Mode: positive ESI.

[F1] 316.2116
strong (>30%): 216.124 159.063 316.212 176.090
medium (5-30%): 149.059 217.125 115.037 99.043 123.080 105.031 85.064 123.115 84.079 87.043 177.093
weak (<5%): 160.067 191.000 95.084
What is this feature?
The ion is C16H30NO5+. Confidence 1.00. Retention 1.5 min.
Peak formulas, by exact mass: 84.079: C5H10N+; 85.064: C5H9O+; 87.043: C4H7O2+; 99.043: C5H7O2+; 115.037: C5H7O3+; 123.080: C8H11O+ (C8H19NO4 lost); 123.115: C9H15+ (C7H15NO5 lost); 149.059: C9H9O2+ (C7H21NO3 lost); 159.063: C7H11O4+ (C9H19NO lost); 176.090: C7H14NO4+ (C9H16O lost); 316.212: precursor

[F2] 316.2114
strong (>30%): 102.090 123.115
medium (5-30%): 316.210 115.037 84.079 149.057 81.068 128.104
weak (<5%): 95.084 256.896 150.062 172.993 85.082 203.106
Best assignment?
Likely formula C16H29NO5 ([M+H]+, ion C16H30NO5+). Confidence 0.89. Retention 2.2 min.
Chance of each structure for C16H29NO5 [M+H]+: COC(=O)CCC(=O)OCCN1C(C)(C)CC(O)CC1(C)C, p=0.11; CC1(C)CC(OC(=O)CCCC(=O)O)CC(C)(C)N1CCO (in silico), p=0.03; COC(=O)CCC(=O)OC1CC(C)(C)N(CCO)C(C)(C)C1 (in silico), p=0.03; not listed, p=0.83
Peak formulas, by exact mass: 81.068: C6H9+; 84.079: C5H10N+; 95.084: C7H11+; 102.090: C5H12NO+; 115.037: C5H7O3+; 123.115: C9H15+ (C7H15NO5 lost); 149.057: C9H9O2+ (C7H21NO3 lost); 316.210: precursor

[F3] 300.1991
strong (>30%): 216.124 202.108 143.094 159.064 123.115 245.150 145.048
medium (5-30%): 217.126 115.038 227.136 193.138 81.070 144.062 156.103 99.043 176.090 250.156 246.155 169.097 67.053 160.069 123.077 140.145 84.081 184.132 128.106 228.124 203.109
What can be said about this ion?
Small ions: 84.081 C5H10N+, 81.070 C6H9+. Retention 2.6 min.

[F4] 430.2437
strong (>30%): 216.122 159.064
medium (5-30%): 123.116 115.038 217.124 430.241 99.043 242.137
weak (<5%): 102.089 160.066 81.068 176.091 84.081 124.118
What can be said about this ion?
Likely COC(=O)CCC(=O)OCCN1C(C)(C)CC(OC(=O)CCC(=O)OC)CC1(C)C (C21H35NO8, [M+H]+). Confidence 0.78. Retention 3.0 min.
Chance of each structure for C21H35NO8 [M+H]+: COC(=O)CCC(=O)OCCN1C(C)(C)CC(OC(=O)CCC(=O)OC)CC1(C)C, p=0.78; not listed, p=0.22
Peak formulas, by exact mass: 99.043: C5H7O2+; 115.038: C5H7O3+; 123.116: C9H15+; 159.064: C7H11O4+; 216.122: C10H18NO4+; 242.137: C12H20NO4+ (C9H16O4 lost); 430.241: precursor

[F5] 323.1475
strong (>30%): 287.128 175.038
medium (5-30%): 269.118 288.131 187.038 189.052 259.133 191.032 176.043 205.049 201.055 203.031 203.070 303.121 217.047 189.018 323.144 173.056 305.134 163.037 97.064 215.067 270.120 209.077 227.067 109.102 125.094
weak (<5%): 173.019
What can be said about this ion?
Likely formula C17H22O6 ([M+H]+, ion C17H23O6+). Confidence 0.87. Retention 3.4 min.
Peak formulas, by exact mass: 97.064: C6H9O+; 125.094: C8H13O+ (C9H10O5 lost); 163.037: C9H7O3+ (C8H16O3 lost); 175.038: C10H7O3+ (C7H16O3 lost); 189.052: C11H9O3+ (C6H14O3 lost); 191.032: C10H7O4+ (C7H16O2 lost); 203.070: C12H11O3+ (C5H12O3 lost); 205.049: C11H9O4+ (C6H14O2 lost); 227.067: C14H11O3+ (C3H12O3 lost); 269.118: C17H17O3+ (3 H2O lost); 287.128: C17H19O4+ (2 H2O lost); 323.144: precursor

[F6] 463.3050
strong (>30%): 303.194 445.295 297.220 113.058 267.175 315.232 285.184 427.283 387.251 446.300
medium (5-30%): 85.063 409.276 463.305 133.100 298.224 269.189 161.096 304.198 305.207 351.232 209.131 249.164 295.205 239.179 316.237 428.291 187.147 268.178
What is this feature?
Likely formula C27H42O6 ([M+H]+, ion C27H43O6+). Confidence 0.74. Retention 3.4 min.
Peak formulas, by exact mass: 85.063: C5H9O+; 113.058: C6H9O2+; 133.100: C10H13+; 161.096: C11H13O+; 187.147: C14H19+; 209.131: C16H17+; 239.179: C18H23+; 249.164: C19H21+; 269.189: C19H25O+ (C8H18O5 lost); 285.184: C19H25O2+ (C8H18O4 lost); 297.220: C21H29O+ (C6H14O5 lost); 303.194: C19H27O3+ (C8H16O3 lost); 305.207: C19H29O3+ (C8H14O3 lost); 315.232: C21H31O2+ (C6H12O4 lost); 351.232: C24H31O2+ (C3H12O4 lost); 387.251: C24H35O4+ (C3H8O2 lost); 427.283: C27H39O4+ (2 H2O lost); 445.295: C27H41O5+ (H2O lost); 463.305: precursor

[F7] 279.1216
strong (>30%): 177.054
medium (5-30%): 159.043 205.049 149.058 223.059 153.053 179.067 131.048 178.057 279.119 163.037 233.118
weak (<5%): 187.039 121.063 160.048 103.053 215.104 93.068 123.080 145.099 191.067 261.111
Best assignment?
Likely formula C15H18O5 ([M+H]+, ion C15H19O5+). Confidence 0.77. Retention 3.5 min.
Peak formulas, by exact mass: 131.048: C9H7O+ (C6H12O4 lost); 149.058: C9H9O2+ (C6H10O3 lost); 153.053: C8H9O3+ (C7H10O2 lost); 159.043: C10H7O2+ (C5H12O3 lost); 163.037: C9H7O3+ (C6H12O2 lost); 177.054: C10H9O3+ (C5H10O2 lost); 205.049: C11H9O4+ (C4H10O lost); 223.059: C11H11O5+ (C4H8 lost); 279.119: precursor

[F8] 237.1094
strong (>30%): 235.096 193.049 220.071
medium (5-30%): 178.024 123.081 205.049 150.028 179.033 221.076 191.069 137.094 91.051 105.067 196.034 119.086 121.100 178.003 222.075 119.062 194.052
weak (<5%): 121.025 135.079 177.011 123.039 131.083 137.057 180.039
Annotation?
Best ion formula, uncertain: C11H18NaO4+. This spectrum alone may not be enough to confirm it. Retention 3.5 min.

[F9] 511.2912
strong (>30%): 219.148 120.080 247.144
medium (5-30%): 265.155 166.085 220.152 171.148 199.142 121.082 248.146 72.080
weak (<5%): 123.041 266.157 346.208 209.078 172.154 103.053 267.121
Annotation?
[M+H]+ of C28H38N4O5; a weak lead is Bilaid A, CC(C)C(NC(=O)C(N)Cc1ccccc1)C(=O)NC(C(=O)NC(Cc1ccccc1)C(=O)O)C(C)C or something close to it. Confidence 0.70. Retention 3.7 min.
Chance of each structure for C28H38N4O5 [M+H]+: Bilaid A, CC(C)C(NC(=O)C(N)Cc1ccccc1)C(=O)NC(C(=O)NC(Cc1ccccc1)C(=O)O)C(C)C, p=0.70; not listed, p=0.30
Peak formulas, by exact mass: 72.080: C4H10N+; 120.080: C8H10N+; 166.085: C9H12NO2+; 171.148: C9H19N2O+; 199.142: C10H19N2O2+; 219.148: C13H19N2O+; 247.144: C14H19N2O2+

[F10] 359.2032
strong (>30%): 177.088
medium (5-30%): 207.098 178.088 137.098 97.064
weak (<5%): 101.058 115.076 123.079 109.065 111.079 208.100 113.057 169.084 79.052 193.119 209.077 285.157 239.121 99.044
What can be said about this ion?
Best ion formula, uncertain: C22H31O2S+. This scan alone may not settle the call. Some main peaks are unassigned, so the spectrum may be mixed. Retention 3.7 min.

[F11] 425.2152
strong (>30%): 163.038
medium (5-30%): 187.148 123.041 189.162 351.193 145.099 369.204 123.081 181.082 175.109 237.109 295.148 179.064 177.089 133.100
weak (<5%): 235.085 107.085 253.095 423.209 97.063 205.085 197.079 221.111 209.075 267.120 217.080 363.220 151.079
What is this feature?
Best ion formula, uncertain: C20H34NaO8+. This spectrum alone may not be enough to confirm it. Confidence 0.65. Retention 4.3 min.
Peak formulas, by exact mass: 123.081: C8H11O+; 133.100: C10H13+; 163.038: C9H7O3+; 187.148: C14H19+; 189.162: C14H21+; 295.148: C14H24NaO5+ (C6H10O3 lost)

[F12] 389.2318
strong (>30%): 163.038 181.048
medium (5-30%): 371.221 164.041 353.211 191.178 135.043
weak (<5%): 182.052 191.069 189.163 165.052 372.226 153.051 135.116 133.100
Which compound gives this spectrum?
[M+H]+ of C23H32O5; a weak lead is Mer-NF5003E, CC1CCC2C(C)(C)C(O)CCC2(C)C12Cc1c(O)cc(CO)c(C=O)c1O2 or something close to it. Confidence 0.62. Retention 4.4 min.
Chance of each structure for C23H32O5 [M+H]+: Mer-NF5003E, CC1CCC2C(C)(C)C(O)CCC2(C)C12Cc1c(O)cc(CO)c(C=O)c1O2, p=0.36; Myrothecisin D, CC1CCC2C(=CCC(O)C2(C)C)C1(C)Cc1c(O)cc(CO)c(C=O)c1O, p=0.19; CC1CCC2C(C)(C)C(O)CCC2(C)C12Cc1c(cc(CO)c(C=O)c1O)O2, p=0.13; not listed, p=0.32
Peak formulas, by exact mass: 135.043: C8H7O2+; 163.038: C9H7O3+; 181.048: C9H9O4+; 191.178: C14H23+ (C9H10O5 lost); 353.211: C23H29O3+ (2 H2O lost); 371.221: C23H31O4+ (H2O lost)

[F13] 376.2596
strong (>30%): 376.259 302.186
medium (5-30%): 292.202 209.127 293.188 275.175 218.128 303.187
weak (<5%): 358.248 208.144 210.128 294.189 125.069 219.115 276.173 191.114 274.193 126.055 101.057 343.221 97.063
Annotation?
Likely CC(C)(C)C(=O)Nc1cc(NC(=O)C(C)(C)C)cc(NC(=O)C(C)(C)C)c1 (C21H33N3O3, [M+H]+). Confidence 0.70. Retention 4.4 min.
Chance of each structure for C21H33N3O3 [M+H]+: CC(C)(C)C(=O)Nc1cc(NC(=O)C(C)(C)C)cc(NC(=O)C(C)(C)C)c1, p=0.70; not listed, p=0.30
Peak formulas, by exact mass: 125.069: C6H9N2O+; 209.127: C11H17N2O2+ (C10H17NO lost); 218.128: C12H16N3O+ (C9H18O2 lost); 275.175: C16H23N2O2+ (C5H11NO lost); 276.173: C20H22N+ (CH12N2O3 lost); 358.248: C21H32N3O2+ (H2O lost); 376.259: precursor

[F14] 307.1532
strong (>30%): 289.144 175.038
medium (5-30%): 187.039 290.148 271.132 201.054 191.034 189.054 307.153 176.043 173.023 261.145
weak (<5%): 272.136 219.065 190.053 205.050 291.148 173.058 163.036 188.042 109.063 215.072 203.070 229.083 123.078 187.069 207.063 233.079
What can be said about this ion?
Likely formula C17H22O5 ([M+H]+, ion C17H23O5+). Confidence 0.71. Retention 4.6 min.
Peak formulas, by exact mass: 175.038: C10H7O3+ (C7H16O2 lost); 189.054: C11H9O3+ (C6H14O2 lost); 191.034: C10H7O4+ (C7H16O lost); 219.065: C12H11O4+ (C5H12O lost); 261.145: C16H21O3+ (CH2O2 lost); 271.132: C17H19O3+ (2 H2O lost); 289.144: C17H21O4+ (H2O lost); 307.153: precursor

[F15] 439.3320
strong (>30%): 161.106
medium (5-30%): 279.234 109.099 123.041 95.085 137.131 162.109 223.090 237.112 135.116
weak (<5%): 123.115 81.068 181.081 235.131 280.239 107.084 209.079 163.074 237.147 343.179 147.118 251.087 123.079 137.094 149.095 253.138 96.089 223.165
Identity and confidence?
Small ions: 137.131 C10H17+, 135.116 C10H15+, 95.085 C7H11+. Retention 4.6 min.

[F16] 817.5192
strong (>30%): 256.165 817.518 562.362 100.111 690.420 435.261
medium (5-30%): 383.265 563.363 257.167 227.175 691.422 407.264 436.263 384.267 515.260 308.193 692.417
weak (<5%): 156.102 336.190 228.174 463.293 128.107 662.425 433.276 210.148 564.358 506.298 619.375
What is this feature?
Best ion formula, uncertain: C41H69N8O9+. Confidence 0.66. Retention 4.7 min.
Peak formulas, by exact mass: 100.111: C6H14N+; 128.107: C7H14NO+; 156.102: C8H14NO2+; 227.175: C12H23N2O2+; 228.174: C16H22N+; 256.165: C12H22N3O3+; 690.420: C39H56N5O6+ (C2H13N3O3 lost); 817.518: precursor

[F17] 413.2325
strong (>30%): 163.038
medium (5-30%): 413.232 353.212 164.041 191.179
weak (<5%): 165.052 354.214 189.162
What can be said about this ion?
[M+H-H2O]+ of C25H34O6; a weak lead is Stachybotrysin B, CC(=O)OC1CCC2(C)C(CCC(C)C23Cc2c(O)cc(CO)c(C=O)c2O3)C1(C)C or something close to it. Confidence 0.61. Retention 4.8 min.
Chance of each structure for C25H34O6 [M+H-H2O]+: Stachybotrysin B, CC(=O)OC1CCC2(C)C(CCC(C)C23Cc2c(O)cc(CO)c(C=O)c2O3)C1(C)C, p=0.06; Myrothecisin C, CC(=O)OC1CC=C2C(CCC(C)C2(C)Cc2c(O)cc(CO)c(C=O)c2O)C1(C)C, p=0.05; not listed, p=0.89
Peak formulas, by exact mass: 163.038: C9H7O3+; 191.179: C14H23+; 353.212: C23H29O3+ (C2H4O2 lost); 413.232: precursor

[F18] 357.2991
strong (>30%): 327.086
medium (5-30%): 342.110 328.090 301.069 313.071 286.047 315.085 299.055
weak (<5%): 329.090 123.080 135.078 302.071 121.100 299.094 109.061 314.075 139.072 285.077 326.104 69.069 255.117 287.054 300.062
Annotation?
The ion is C21H41O4+. This scan alone may not settle the call. Some main peaks are unassigned, so the spectrum may be mixed. Retention 5.0 min.

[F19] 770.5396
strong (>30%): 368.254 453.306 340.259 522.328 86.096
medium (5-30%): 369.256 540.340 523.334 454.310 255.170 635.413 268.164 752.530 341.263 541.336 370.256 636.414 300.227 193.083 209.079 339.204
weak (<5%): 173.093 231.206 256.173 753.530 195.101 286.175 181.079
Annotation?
[M+H]+ of C38H71N7O9; a weak lead is CCCCCCCC(=O)NCC(=O)NC(C)C(=O)NC(CC(C)C)C(=O)NC(C)(C)C(=O)NC(CO)C(=O)NC(C(=O)NC(CO)CC(C)C)C(C)CC or something close to it. Confidence 0.52. Retention 5.0 min.
Chance of each structure for C38H71N7O9 [M+H]+: CCCCCCCC(=O)NCC(=O)NC(C)C(=O)NC(CC(C)C)C(=O)NC(C)(C)C(=O)NC(CO)C(=O)NC(C(=O)NC(CO)CC(C)C)C(C)CC, p=0.23; not listed, p=0.77
Peak formulas, by exact mass: 86.096: C5H12N+; 231.206: C12H27N2O2+; 255.170: C13H23N2O3+; 268.164: C13H22N3O3+; 300.227: C15H30N3O3+; 339.204: C21H27N2O2+; 522.328: C26H44N5O6+; 541.336: C29H49O9+

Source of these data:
MS platform: impact HD
Run type: blank
Method: LC-MS/MS, Bruker impact HD
Dataset: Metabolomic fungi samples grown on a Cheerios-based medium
Tags: Metabolomic, fungi, Microbes, Cheerios
Repository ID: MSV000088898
